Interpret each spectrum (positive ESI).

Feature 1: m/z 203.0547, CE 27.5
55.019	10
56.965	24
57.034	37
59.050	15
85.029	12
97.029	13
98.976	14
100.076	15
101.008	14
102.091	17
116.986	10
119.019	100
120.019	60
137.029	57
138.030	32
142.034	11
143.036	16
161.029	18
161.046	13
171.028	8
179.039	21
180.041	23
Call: Tentative composition C8H11O6+. Much of the strong signal is not assigned to this ion.

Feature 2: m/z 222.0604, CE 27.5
56.965	47
57.034	21	C3H5O+
61.029	18	C2H5O2+
69.034	81	C4H5O+
85.029	26	C4H5O2+
95.013	54	C5H3O2+
97.028	79	C5H5O2+
98.975	16
113.023	80	C5H5O3+
116.986	16
119.018	25
123.008	99
128.986	14
141.018	51	C6H5O4+ (loss of CH7NO3)
143.033	53	C6H7O4+ (loss of CH5NO3)
156.975	100
169.013	76	C7H5O5+ (loss of 2 H2O + NH3)
174.984	87
187.022	18
203.061	12
212.259	15
222.060	52	C7H12NO7+ (precursor)
Call: C7H12NO7+; most likely C7H8O7 as [M+NH4]+. No structure assigned. (p = 0.91).

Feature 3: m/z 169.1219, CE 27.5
55.055	12	C4H7+
67.055	26	C5H7+
71.050	31	C4H7O+ (loss of C6H10O)
79.055	30	C6H7+ (loss of C4H10O2)
81.034	10	C5H5O+ (loss of C5H12O)
81.070	79	C6H9+ (loss of C4H8O2)
91.055	21	C7H7+ (loss of C3H10O2)
93.070	16	C7H9+ (loss of C3H8O2)
95.049	10	C6H7O+ (loss of C4H10O)
95.086	16	C7H11+ (loss of C3H6O2)
97.029	11	C5H5O2+ (loss of C5H12)
105.070	34	C8H9+ (loss of C2H8O2)
107.086	19	C8H11+ (loss of C2H6O2)
109.029	10
109.065	11	C7H9O+ (loss of C3H8O)
109.101	19	C8H13+ (loss of C2H4O2)
111.008	37
111.081	35	C7H11O+ (loss of C3H6O)
123.117	41	C9H15+ (loss of CH2O2)
126.031	47
141.054	100
151.111	15	C10H15O+ (loss of H2O)
Call: C10H17O2+; most likely C10H16O2 as [M+H]+. No structure assigned. (p = 0.93).

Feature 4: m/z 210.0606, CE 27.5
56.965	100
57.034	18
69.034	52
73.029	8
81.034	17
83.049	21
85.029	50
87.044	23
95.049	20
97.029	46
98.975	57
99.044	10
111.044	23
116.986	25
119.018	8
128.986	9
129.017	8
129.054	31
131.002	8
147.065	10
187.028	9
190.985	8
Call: Tentative composition C6H12NO7+. The call may need more than this one scan.

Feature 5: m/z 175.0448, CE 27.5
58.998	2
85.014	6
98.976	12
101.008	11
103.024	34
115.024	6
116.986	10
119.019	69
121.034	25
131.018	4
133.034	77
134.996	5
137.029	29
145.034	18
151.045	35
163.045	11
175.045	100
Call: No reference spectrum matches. No formula scored well. Neutral losses: CH2O to 145.034, C2H2O to 133.034.

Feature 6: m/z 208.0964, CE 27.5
60.045	48	C2H6NO+
79.055	32	C6H7+ (piece *c1ccccc1)
103.054	10	C8H7+
106.065	56	C7H8N+
107.049	100	C7H7O+
131.049	40	C9H7O+ (loss of C2H7NO2)
148.075	19	C9H10NO+ (piece *C(NC(C)=O)c1ccccc1)
149.059	4	C9H9O2+ (piece *C(CC(=O)O)c1ccccc1)
190.085	4
Call: [M+H]+ of C11H13NO3, probably 3-acetamido-3-phenylpropanoic acid, CC(=O)NC(CC(=O)O)c1ccccc1. Class: Phenylpropanoic acids. (p = 0.76).
Possible structures for C11H13NO3 [M+H]+ (probability): 76% 3-acetamido-3-phenylpropanoic acid, CC(=O)NC(CC(=O)O)c1ccccc1 | 24% not listed

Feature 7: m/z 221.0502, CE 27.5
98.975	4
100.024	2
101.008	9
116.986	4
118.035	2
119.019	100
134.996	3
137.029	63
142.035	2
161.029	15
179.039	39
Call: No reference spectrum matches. No formula scored well. Neutral losses: C2H2O to 179.039, C2H4O2 to 161.029.

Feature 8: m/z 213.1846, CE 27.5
55.055	24	C4H7+
67.055	8	C5H7+
69.070	35	C5H9+
71.050	7	C4H7O+
79.055	11	C6H7+
81.070	30	C6H9+
83.086	18	C6H11+
93.070	32	C7H9+
95.086	62	C7H11+
97.101	16	C7H13+
99.081	40	C6H11O+
105.070	8	C8H9+
107.086	61	C8H11+
109.101	15	C8H13+
111.080	20	C7H11O+
121.101	100
125.096	10	C8H13O+ (loss of C5H12O)
135.116	22	C10H15+ (loss of C3H10O2)
137.132	12	C10H17+ (loss of C3H8O2)
177.163	100	C13H21+ (loss of 2 H2O)
195.174	14	C13H23O+ (loss of H2O)
213.184	12	C13H25O2+ (precursor)
Call: C13H25O2+; most likely C13H24O2 as [M+H]+. No structure assigned. (p = 0.90).

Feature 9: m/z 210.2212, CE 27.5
55.055	30	C4H7+
56.965	5
57.070	4	C4H9+
58.066	6	C3H8N+
67.055	9	C5H7+
69.070	21	C5H9+
70.066	35	C4H8N+
71.086	1
81.070	15	C6H9+
83.086	10	C6H11+
83.976	1
84.081	4	C5H10N+
85.946	1
95.086	9	C7H11+
97.101	3	C7H13+
109.101	1	C8H13+
128.142	1
133.988	1
163.976	1
181.988	1
210.221	100	C14H28N+ (precursor)
Call: C14H28N+; most likely C14H27N as [M+H]+. No structure assigned. (p = 0.76).
Possible structures for C14H27N [M+H]+ (probability): 12% C=CCCCCCCC=CCCCCN (in silico) | 88% not listed

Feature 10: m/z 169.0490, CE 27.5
68.998	4	C3HO2+
98.037	4
111.008	36	C5H3O3+ (loss of C3H6O)
126.031	40	C6H6O3+•
141.054	100	C7H9O3+ (loss of CO)
169.049	45	C8H9O4+ (precursor)
Call: [M+H]+ of C8H8O4; best candidate, uncertain: 2,6-Dimethoxyquinone, COC1=CC(=O)C=C(OC)C1=O. Class: Organooxygen compounds. (p = 0.58).
Possible structures for C8H8O4 [M+H]+ (probability): 58% 2,6-Dimethoxyquinone, COC1=CC(=O)C=C(OC)C1=O | 14% 2,5-Dimethoxy-1,4-benzoquinone, COC1=CC(=O)C(OC)=CC1=O | 5% 4,5-dimethoxycyclohexa-3,5-diene-1,2-dione, COC1=CC(=O)C(=O)C=C1OC | 4% 3,5-dimethoxycyclohexa-3,5-diene-1,2-dione, COC1=CC(=O)C(=O)C(OC)=C1 | 19% not listed

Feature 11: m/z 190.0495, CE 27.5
56.965	5
58.066	4
67.055	4
69.070	4
70.065	2
84.081	11
85.065	23
86.097	8
102.091	11
116.049	3
126.127	3
144.101	11
144.138	9
148.096	4
162.054	100	C9H8NO2+ (loss of CO)
190.049	25	C10H8NO3+ (precursor)
Call: Tentatively Kynurenic acid, O=C(O)c1cc(=O)c2ccccc2[nH]1 or a related isomer (C10H7NO3, [M+H]+). (p = 0.60).
Possible structures for C10H7NO3 [M+H]+ (probability): 39% Kynurenic acid, O=C(O)c1cc(=O)c2ccccc2[nH]1 | 61% not listed

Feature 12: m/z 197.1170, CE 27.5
70.958	19
72.938	9
91.054	15	C7H7+
93.070	9	C7H9+
105.034	5	C7H5O+ (loss of C4H12O2)
105.070	24	C8H9+ (loss of C3H8O3)
107.086	100	C8H11+ (loss of C3H6O3)
109.065	7	C7H9O+ (loss of C4H8O2)
109.101	5	C8H13+ (loss of C3H4O3)
111.985	9
119.086	4	C9H11+ (loss of C2H6O3)
129.995	5
132.958	25
133.101	69	C10H13+ (loss of CH2O2 + H2O)
135.117	11	C10H15+ (loss of CH2O3)
137.059	7	C8H9O2+ (loss of C3H8O)
150.968	46
155.974	10
161.096	14	C11H13O+ (loss of 2 H2O)
173.984	20
179.106	15	C11H15O2+ (loss of H2O)
197.117	41	C11H17O3+ (precursor)
Call: [M+H]+ of C11H16O3, probably Loliolide, CC1(C)CC(O)CC2(C)OC(=O)C=C12. (p = 0.72).
Possible structures for C11H16O3 [M+H]+ (probability): 72% Loliolide, CC1(C)CC(O)CC2(C)OC(=O)C=C12 | 5% CC1C2CC(C1CO)C1C(=O)OCC21 | 23% not listed

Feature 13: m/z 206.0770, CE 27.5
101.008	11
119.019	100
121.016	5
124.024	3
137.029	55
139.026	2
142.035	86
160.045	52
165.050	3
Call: Likely magnesium adduct ion: MgC8H12N3O2+. (p = 0.63).

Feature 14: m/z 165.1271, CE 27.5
55.055	33	C4H7+
57.034	30	C3H5O+
69.034	81	C4H5O+ (loss of C7H12)
79.055	24	C6H7+ (loss of C5H10O)
81.070	56	C6H9+ (loss of C5H8O)
83.049	31	C5H7O+ (loss of C6H10)
85.029	31
91.055	34	C7H7+ (loss of C4H10O)
93.070	30	C7H9+ (loss of C4H8O)
95.049	28	C6H7O+ (loss of C5H10)
95.086	43	C7H11+ (loss of C4H6O)
101.008	20
105.070	54	C8H9+ (loss of C3H8O)
107.086	67	C8H11+ (loss of C3H6O)
109.065	22	C7H9O+ (loss of C4H8)
119.019	100
119.085	35	C9H11+ (loss of C2H6O)
137.029	44
142.035	45
147.116	45	C11H15+ (loss of H2O)
160.045	20
165.127	60	C11H17O+ (precursor)
Call: Composition C11H17O+; not identified further. (p = 1.00).

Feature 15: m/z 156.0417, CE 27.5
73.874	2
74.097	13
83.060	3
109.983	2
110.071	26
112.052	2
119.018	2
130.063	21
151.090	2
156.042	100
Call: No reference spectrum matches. No formula scored well.

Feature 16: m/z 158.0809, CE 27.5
70.066	100	C4H8N+ pyrrolinium (proline/pyrrolidine immonium)
98.975	9
112.076	34	C6H10NO+ (loss of CH2O2)
116.071	18	C5H10NO2+ (loss of C2H2O)
116.986	6
134.996	4
158.081	3	C7H12NO3+ (precursor)
Call: [M+H]+ of C7H11NO3, probably N-acetylproline, CC(=O)N1CCCC1C(=O)O. (p = 0.81).
Possible structures for C7H11NO3 [M+H]+ (probability): 81% N-acetylproline, CC(=O)N1CCCC1C(=O)O | 19% not listed

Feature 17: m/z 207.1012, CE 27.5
57.034	9	C3H5O+
67.055	23	C5H7+
69.034	17	C4H5O+
73.029	9	C3H5O2+
79.055	15	C6H7+
91.054	93	C7H7+
93.070	10	C7H9+
95.049	11	C6H7O+
95.086	10	C7H11+
105.070	78	C8H9+
107.086	10	C8H11+
117.070	20	C9H9+ (loss of C3H6O3)
119.085	99	C9H11+ (loss of C3H4O3)
128.062	26	C10H8+•
129.070	45	C10H9+ (loss of C2H6O3)
133.101	13	C10H13+ (loss of C2H2O3)
143.085	34	C11H11+ (loss of CH2O2 + H2O)
147.080	100	C10H11O+ (loss of C2H4O2)
161.096	15	C11H13O+ (loss of CH2O2)
165.090	12	C10H13O2+ (loss of C2H2O)
189.090	15
207.101	16	C12H15O3+ (precursor)
Call: Tentative composition C12H15O3+. The call may need more than this one scan. (p = 0.69).

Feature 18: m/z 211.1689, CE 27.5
55.055	20	C4H7+
67.055	35	C5H7+
69.034	8	C4H5O+
69.070	22	C5H9+
81.070	35	C6H9+
83.049	17	C5H7O+
93.070	19	C7H9+
95.086	47	C7H11+
99.081	11	C6H11O+
105.070	11	C8H9+
107.086	27	C8H11+
109.065	12	C7H9O+
109.101	100	C8H13+
119.085	29
121.101	14	C9H13+ (loss of C4H10O2)
123.080	21	C8H11O+ (loss of C5H12O)
123.117	13	C9H15+ (loss of C4H8O2)
133.101	35	C10H13+ (loss of C3H10O2)
135.117	52	C10H15+ (loss of C3H8O2)
137.096	17	C9H13O+ (loss of C4H10O)
175.148	24	C13H19+ (loss of 2 H2O)
193.158	16	C13H21O+ (loss of H2O)
Call: C13H23O2+; most likely C13H22O2 as [M+H]+. No structure assigned. (p = 0.83).

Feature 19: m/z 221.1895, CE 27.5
56.965	8
71.050	12	C4H7O+
79.055	16	C6H7+
81.070	60	C6H9+
91.054	9	C7H7+
93.070	31	C7H9+
95.086	16	C7H11+
98.975	100
105.070	24	C8H9+
107.086	30	C8H11+
109.101	12	C8H13+
116.986	83
119.085	36	C9H11+
133.101	8	C10H13+ (loss of C5H12O)
134.996	49
135.117	37	C10H15+ (loss of C5H10O)
147.117	8	C11H15+ (loss of C4H10O)
153.007	8
158.012	18
176.023	8
203.179	12	C15H23+ (loss of H2O)
221.189	10	C15H25O+ (precursor)
Call: C15H25O+; most likely C15H24O as [M+H]+. No structure assigned. (p = 0.96).

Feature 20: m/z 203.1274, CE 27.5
55.019	30	C3H3O+
55.055	36	C4H7+
67.055	23	C5H7+
69.070	39	C5H9+
71.050	33	C4H7O+
79.055	50	C6H7+
81.070	38	C6H9+
83.050	34	C5H7O+
87.044	27	C4H7O2+
91.055	18	C7H7+
93.070	47	C7H9+
95.086	19	C7H11+
97.065	69	C6H9O+
107.086	59	C8H11+ (loss of C2H8O4)
113.060	70	C6H9O2+ (loss of C4H10O2)
121.101	48	C9H13+ (loss of CH6O4)
125.060	33	C7H9O2+ (loss of C3H10O2)
125.096	51	C8H13O+ (loss of C2H6O3)
139.111	34	C9H15O+ (loss of CH2O2 + H2O)
149.096	28	C10H13O+ (loss of 3 H2O)
162.055	100
167.106	36	C10H15O2+ (loss of 2 H2O)
Call: Composition C10H19O4+; not identified further. (p = 1.00).

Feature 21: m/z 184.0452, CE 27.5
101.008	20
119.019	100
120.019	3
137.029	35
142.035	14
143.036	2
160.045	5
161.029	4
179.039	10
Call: Likely magnesium adduct ion: MgC6H10NO4+. (p = 0.63).

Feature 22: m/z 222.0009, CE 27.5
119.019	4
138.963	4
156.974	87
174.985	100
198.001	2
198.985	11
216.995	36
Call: Likely inorganic or metal-containing ion. (p = 0.80).

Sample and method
Organism listed for the study: Nerium oleander
Mass spectrometer: Q Exactive
Data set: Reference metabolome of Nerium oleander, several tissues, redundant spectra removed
